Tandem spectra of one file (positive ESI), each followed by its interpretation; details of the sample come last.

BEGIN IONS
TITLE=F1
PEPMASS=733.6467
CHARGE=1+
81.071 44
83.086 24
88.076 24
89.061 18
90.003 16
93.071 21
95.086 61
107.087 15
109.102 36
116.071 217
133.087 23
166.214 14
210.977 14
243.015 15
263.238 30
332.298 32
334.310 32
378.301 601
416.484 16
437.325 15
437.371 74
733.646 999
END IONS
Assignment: Fragments with one fitting formula: 116.071 C5H10NO2+, 109.102 C8H13+, 95.086 C7H11+. Formula: undetermined. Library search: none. Retention 434 s.

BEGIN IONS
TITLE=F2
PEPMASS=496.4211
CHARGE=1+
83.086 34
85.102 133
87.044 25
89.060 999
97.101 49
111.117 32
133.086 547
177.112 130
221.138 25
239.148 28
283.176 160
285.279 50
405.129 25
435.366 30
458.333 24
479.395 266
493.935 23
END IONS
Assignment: [M+NH4]+ of C26H54O7; a weak lead is 3,6,9,12,15,18-Hexaoxadotriacontan-1-ol, CCCCCCCCCCCCCCOCCOCCOCCOCCOCCOCCO or something close to it. Class: Organooxygen compounds. (p = 0.59). Retention 434 s.
Chance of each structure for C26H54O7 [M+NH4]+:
- 3,6,9,12,15,18-Hexaoxadotriacontan-1-ol, CCCCCCCCCCCCCCOCCOCCOCCOCCOCCOCCO (0.59)
- other (0.41)
Peak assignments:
- m/z 479.395 C26H55O7+ (loss of NH3)
- m/z 283.176 C12H27O7+
- m/z 97.101 C7H13+
- m/z 85.102 C6H13+

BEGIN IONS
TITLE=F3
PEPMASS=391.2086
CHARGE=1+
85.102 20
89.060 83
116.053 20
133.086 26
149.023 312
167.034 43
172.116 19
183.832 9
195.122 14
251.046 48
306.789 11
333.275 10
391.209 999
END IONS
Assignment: Fragments with one fitting formula: 133.086 C6H13O3+, 89.060 C4H9O2+, 85.102 C6H13+. Often a marker: 89.060 (polyethylene glycol unit); isomers are possible. Formula: undetermined. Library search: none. Retention 435 s.

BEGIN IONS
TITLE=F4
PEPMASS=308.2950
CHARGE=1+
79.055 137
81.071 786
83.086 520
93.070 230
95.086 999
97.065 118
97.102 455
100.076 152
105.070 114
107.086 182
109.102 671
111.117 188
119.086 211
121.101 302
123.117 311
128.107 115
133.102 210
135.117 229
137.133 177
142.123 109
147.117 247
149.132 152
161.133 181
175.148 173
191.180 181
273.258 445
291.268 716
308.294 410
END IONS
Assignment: A weak lead: FA 20:2 amide, C20H37NO, [M+H]+. (p = 0.50). Retention 435 s.
Peak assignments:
- m/z 308.294 C20H38NO+ (precursor)
- m/z 291.268 C20H35O+ (loss of NH3)
- m/z 273.258 C20H33+ (loss of H2O + NH3)
- m/z 191.180 C14H23+
- m/z 161.133 C12H17+
- m/z 149.132 C11H17+
- m/z 147.117 C11H15+
- m/z 142.123 C8H16NO+
- m/z 137.133 C10H17+
- m/z 135.117 C10H15+
- m/z 133.102 C10H13+
- m/z 128.107 C7H14NO+
- m/z 123.117 C9H15+
- m/z 121.101 C9H13+
- m/z 119.086 C9H11+
- m/z 111.117 C8H15+
- m/z 109.102 C8H13+
- m/z 107.086 C8H11+
- m/z 105.070 C8H9+
- m/z 100.076 C5H10NO+
- m/z 97.102 C7H13+
- m/z 97.065 C6H9O+
- m/z 95.086 C7H11+
- m/z 93.070 C7H9+
- m/z 83.086 C6H11+
- m/z 81.071 C6H9+
- m/z 79.055 C6H7+

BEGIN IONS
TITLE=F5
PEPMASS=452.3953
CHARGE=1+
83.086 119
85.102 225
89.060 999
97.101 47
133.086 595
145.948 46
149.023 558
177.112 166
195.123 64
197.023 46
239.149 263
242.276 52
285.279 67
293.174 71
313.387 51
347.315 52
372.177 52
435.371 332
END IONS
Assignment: [M+NH4]+ of C24H50O6; a weak lead is CCCCCCCCCCCCCCOCCOCCOCCOCCOCCO or something close to it. Class: Organooxygen compounds. (p = 0.53). Retention 436 s.
Chance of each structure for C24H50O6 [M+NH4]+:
- CCCCCCCCCCCCCCOCCOCCOCCOCCOCCO (0.53)
- other (0.47)
Peak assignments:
- m/z 239.149 C10H23O6+
- m/z 195.123 C8H19O5+
- m/z 97.101 C7H13+
- m/z 85.102 C6H13+
- m/z 83.086 C6H11+

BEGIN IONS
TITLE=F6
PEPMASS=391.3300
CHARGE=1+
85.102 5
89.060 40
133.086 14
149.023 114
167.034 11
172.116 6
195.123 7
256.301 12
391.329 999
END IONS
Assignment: Fragments with one fitting formula: 133.086 C6H13O3+, 89.060 C4H9O2+. Often a marker: 89.060 (polyethylene glycol unit); isomers are possible. Formula: undetermined. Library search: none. Retention 436 s.

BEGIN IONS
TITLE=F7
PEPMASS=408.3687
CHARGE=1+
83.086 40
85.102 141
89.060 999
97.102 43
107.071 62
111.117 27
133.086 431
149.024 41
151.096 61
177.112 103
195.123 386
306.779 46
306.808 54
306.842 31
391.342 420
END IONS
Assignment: [M+NH4]+ of C22H46O5; a weak lead is 2-[2-[2-(2-tetradecoxyethoxy)ethoxy]ethoxy]ethanol, CCCCCCCCCCCCCCOCCOCCOCCOCCO or something close to it. Class: Organooxygen compounds. (p = 0.68). Retention 437 s.
Chance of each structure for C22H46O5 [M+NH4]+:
- 2-[2-[2-(2-tetradecoxyethoxy)ethoxy]ethoxy]ethanol, CCCCCCCCCCCCCCOCCOCCOCCOCCO (0.68)
- other (0.32)
Peak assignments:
- m/z 391.342 C22H47O5+ (loss of NH3)
- m/z 195.123 C8H19O5+
- m/z 151.096 C6H15O4+
- m/z 107.071 C4H11O3+
- m/z 97.102 C7H13+
- m/z 85.102 C6H13+
- m/z 83.086 C6H11+

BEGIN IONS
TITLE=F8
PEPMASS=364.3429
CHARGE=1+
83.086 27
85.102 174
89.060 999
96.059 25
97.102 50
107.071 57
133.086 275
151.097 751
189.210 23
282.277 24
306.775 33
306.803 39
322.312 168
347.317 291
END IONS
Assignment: [M+NH4]+ of C20H42O4; a weak lead is 2-[2-(2-tetradecoxyethoxy)ethoxy]ethanol, CCCCCCCCCCCCCCOCCOCCOCCO or something close to it. Class: Organooxygen compounds. (p = 0.61). Retention 437 s.
Chance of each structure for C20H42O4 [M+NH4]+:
- 2-[2-(2-tetradecoxyethoxy)ethoxy]ethanol, CCCCCCCCCCCCCCOCCOCCOCCO (0.61)
- other (0.39)
Peak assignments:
- m/z 347.317 C20H43O4+ (loss of NH3)
- m/z 151.097 C6H15O4+
- m/z 107.071 C4H11O3+
- m/z 97.102 C7H13+
- m/z 85.102 C6H13+

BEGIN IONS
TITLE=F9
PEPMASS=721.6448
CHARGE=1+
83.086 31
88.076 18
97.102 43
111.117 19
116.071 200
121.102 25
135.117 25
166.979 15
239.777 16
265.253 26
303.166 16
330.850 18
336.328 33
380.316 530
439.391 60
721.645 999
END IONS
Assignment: Fragments with one fitting formula: 116.071 C5H10NO2+, 97.102 C7H13+, 83.086 C6H11+. Ranked ion formulas (unconfirmed): C44H85N2O5+ (score 0.44, explains 84%). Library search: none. Retention 439 s.

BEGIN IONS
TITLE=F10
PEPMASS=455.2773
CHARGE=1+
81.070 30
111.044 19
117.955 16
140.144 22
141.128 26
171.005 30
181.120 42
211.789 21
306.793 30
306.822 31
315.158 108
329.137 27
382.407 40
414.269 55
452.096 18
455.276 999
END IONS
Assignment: Fragments with one fitting formula: 141.128 C9H17O+, 140.144 C9H18N+, 111.044 C6H7O2+, 81.070 C6H9+. Formula: undetermined. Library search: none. Retention 440 s.

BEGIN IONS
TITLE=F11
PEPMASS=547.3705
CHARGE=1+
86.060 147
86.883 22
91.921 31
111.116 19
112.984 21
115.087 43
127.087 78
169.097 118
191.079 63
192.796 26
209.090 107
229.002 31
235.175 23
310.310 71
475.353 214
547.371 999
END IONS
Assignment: Fragments with one fitting formula: 127.087 C6H11N2O+, 115.087 C5H11N2O+, 86.060 C4H8NO+. Formula: undetermined. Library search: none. Retention 449 s.

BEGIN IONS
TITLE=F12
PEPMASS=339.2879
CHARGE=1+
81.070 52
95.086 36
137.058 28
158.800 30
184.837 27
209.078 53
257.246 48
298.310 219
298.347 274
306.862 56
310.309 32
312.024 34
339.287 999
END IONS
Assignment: Fragments with one fitting formula: 95.086 C7H11+, 81.070 C6H9+. Formula: undetermined. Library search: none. Retention 451 s.

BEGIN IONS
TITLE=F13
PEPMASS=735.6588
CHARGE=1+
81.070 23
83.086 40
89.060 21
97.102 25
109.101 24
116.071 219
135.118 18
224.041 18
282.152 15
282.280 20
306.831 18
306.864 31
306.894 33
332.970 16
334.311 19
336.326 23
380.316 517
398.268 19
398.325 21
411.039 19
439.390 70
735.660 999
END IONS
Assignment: Fragments with one fitting formula: 116.071 C5H10NO2+, 83.086 C6H11+. Formula: undetermined. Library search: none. Retention 455 s.

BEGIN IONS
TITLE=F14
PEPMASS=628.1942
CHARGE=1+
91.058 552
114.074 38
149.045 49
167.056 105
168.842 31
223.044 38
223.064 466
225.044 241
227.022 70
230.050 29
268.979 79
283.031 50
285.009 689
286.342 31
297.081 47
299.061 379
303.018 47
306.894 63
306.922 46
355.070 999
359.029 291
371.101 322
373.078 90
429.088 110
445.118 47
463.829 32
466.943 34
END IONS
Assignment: Likely siloxane background ion. (p = 0.95). Retention 458 s.

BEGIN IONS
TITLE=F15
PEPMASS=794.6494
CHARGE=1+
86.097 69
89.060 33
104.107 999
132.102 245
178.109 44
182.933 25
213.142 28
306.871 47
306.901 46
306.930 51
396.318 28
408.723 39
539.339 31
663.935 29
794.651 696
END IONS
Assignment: Ion formula probably C47H88NO8+. (p = 0.67). Retention 459 s.
Peak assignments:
- m/z 794.651 C47H88NO8+ (precursor)
- m/z 178.109 C7H16NO4+
- m/z 132.102 C6H14NO2+
- m/z 104.107 C5H14NO+
- m/z 86.097 C5H12N+

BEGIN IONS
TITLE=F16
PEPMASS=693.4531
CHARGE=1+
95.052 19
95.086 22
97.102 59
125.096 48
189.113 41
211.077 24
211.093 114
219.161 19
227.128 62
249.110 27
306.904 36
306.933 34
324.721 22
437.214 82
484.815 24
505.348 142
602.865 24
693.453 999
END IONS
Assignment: The ion is C37H66NaO10+. Retention 461 s.

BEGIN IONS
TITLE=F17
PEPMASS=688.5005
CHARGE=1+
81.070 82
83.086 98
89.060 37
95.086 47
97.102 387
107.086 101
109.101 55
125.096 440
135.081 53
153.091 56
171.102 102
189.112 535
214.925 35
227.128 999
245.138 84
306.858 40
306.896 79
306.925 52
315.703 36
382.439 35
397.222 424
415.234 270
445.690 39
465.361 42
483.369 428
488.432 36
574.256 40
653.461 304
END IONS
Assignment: Ion formula probably C37H70NO10+. Retention 462 s.
Peak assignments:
- m/z 483.369 C28H51O6+
- m/z 415.234 C21H35O8+
- m/z 245.138 C12H21O5+
- m/z 227.128 C12H19O4+
- m/z 189.112 C9H17O4+
- m/z 171.102 C9H15O3+
- m/z 153.091 C9H13O2+
- m/z 135.081 C9H11O+
- m/z 125.096 C8H13O+
- m/z 109.101 C8H13+
- m/z 107.086 C8H11+
- m/z 97.102 C7H13+
- m/z 95.086 C7H11+
- m/z 83.086 C6H11+
- m/z 81.070 C6H9+

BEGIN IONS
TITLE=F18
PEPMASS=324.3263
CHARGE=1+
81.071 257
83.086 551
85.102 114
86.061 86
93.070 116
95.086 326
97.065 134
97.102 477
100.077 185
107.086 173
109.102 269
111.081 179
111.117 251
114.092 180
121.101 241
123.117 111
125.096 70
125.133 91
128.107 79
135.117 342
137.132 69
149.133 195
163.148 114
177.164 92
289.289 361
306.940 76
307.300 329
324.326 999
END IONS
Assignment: Likely the lipid FA 21:1 amide (C21H41NO, [M+H]+). (p = 0.72). Retention 467 s.
Peak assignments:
- m/z 324.326 C21H42NO+ (precursor)
- m/z 307.300 C21H39O+ (loss of NH3)
- m/z 289.289 C21H37+ (loss of H2O + NH3)
- m/z 177.164 C13H21+
- m/z 163.148 C12H19+
- m/z 149.133 C11H17+
- m/z 137.132 C10H17+
- m/z 135.117 C10H15+
- m/z 128.107 C7H14NO+
- m/z 125.133 C9H17+
- m/z 125.096 C8H13O+
- m/z 123.117 C9H15+
- m/z 121.101 C9H13+
- m/z 114.092 C6H12NO+
- m/z 111.117 C8H15+
- m/z 111.081 C7H11O+
- m/z 109.102 C8H13+
- m/z 107.086 C8H11+
- m/z 100.077 C5H10NO+
- m/z 97.102 C7H13+
- m/z 97.065 C6H9O+
- m/z 95.086 C7H11+
- m/z 93.070 C7H9+
- m/z 86.061 C4H8NO+
- m/z 85.102 C6H13+
- m/z 83.086 C6H11+
- m/z 81.071 C6H9+

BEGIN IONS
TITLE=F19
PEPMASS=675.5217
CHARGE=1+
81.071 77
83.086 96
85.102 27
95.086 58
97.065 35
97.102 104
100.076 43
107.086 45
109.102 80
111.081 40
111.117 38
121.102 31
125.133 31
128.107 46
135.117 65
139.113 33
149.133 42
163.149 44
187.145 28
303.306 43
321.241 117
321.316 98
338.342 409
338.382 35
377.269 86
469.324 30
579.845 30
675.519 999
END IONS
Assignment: Fragments with one fitting formula: 163.149 C12H19+, 149.133 C11H17+, 139.113 C9H15O+, 135.117 C10H15+, 128.107 C7H14NO+, 125.133 C9H17+, 121.102 C9H13+, 111.117 C8H15+, 111.081 C7H11O+, 109.102 C8H13+, 107.086 C8H11+, 100.076 C5H10NO+, 97.102 C7H13+, 97.065 C6H9O+, 95.086 C7H11+, 85.102 C6H13+, 83.086 C6H11+. Formula: undetermined. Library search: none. Retention 478 s.

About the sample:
Instrument: Q-Exactive
This injection: run type: pooled QC
Dataset: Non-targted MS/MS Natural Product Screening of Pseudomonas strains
